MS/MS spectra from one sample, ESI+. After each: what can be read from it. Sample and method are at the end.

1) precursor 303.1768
strong (>30%): 303.178 [C11H23N6O4+ (precursor)] 175.119 [C6H15N4O2+] 147.077 [C5H11N2O3+] 143.118 [C7H15N2O+] 133.061 [C4H9N2O3+] 129.102 [C6H13N2O+] 86.097 [C5H12N+] 84.081 [C5H10N+] 72.081 [C4H10N+] 70.066 [C4H8N+]
medium (5-30%): 158.093 [C6H12N3O2+] 147.113 [C6H15N2O2+] 130.087 [C6H12NO2+] 110.071 [C5H8N3+]
-> Tentative composition C11H23N6O4+. This scan alone may not settle the call. (p = 0.73). Observed at 0.7 min.

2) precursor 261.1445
strong (>30%): 86.097 [C5H12N+]
medium (5-30%): 261.145 [C11H21N2O5+ (precursor)] 243.134 [C11H19N2O4+ (H2O lost)] 197.129 [C10H17N2O2+ (CH2O2 + H2O lost)] 148.061 [C5H10NO4+] 132.102 [C6H14NO2+] 84.045 [C4H6NO+]
weak (<5%): 197.092 144.122 143.118 130.050 129.066 102.055 69.070
-> [M+H]+ of C11H20N2O5; probably Leu-Glu, CC(C)CC(N)C(=O)NC(CCC(=O)O)C(=O)O or a near isomer. Class: Carboxylic acids and derivatives. (p = 0.86). Observed at 0.8 min.
Structure candidates for C11H20N2O5 [M+H]+, most likely first: Leu-Glu, CC(C)CC(N)C(=O)NC(CCC(=O)O)C(=O)O, p=86%; not listed, p=14%

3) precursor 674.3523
strong (>30%): 244.130 [C10H18N3O4+] 147.077 [C5H11N2O3+] 70.066 [C4H8N+]
medium (5-30%): 261.124 [C14H17N2O3+] 233.129 [C13H17N2O2+] 227.103 [C10H15N2O4+] 143.118 [C7H15N2O+] 130.050 [C5H8NO3+]
weak (<5%): 504.246 268.166 171.113 136.076 115.087 72.081
-> Tentatively CC(N)C(=O)NC(C(=O)N1CCCC1C(=O)NC(Cc1ccc(O)cc1)C(=O)N1CCCC1C(=O)NC(CCC(N)=O)C(=O)O)C(C)C or a related isomer (C32H47N7O9, [M+H]+). Class: Carboxylic acids and derivatives. (p = 0.56). Observed at 0.9 min.
Structure candidates for C32H47N7O9 [M+H]+, most likely first: CC(N)C(=O)NC(C(=O)N1CCCC1C(=O)NC(Cc1ccc(O)cc1)C(=O)N1CCCC1C(=O)NC(CCC(N)=O)C(=O)O)C(C)C, p=56%; not listed, p=44%

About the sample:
Sample origin: Bacteroides thetaiotaomicron
Acquired on: Q Exactive
Preparation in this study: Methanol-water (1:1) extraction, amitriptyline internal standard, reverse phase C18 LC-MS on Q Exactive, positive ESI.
Run details: extract: methanol-water (1:1); setting: anaerobic; dose: 10 uL; medium: diluted BHI; material: culture supernatant; time: 0 h; strain: VPI-5482; treatment: none (BHI only); method: C18 reverse phase, positive ESI, Q Exactive
Project: Bacteroides thetaiotaomicron
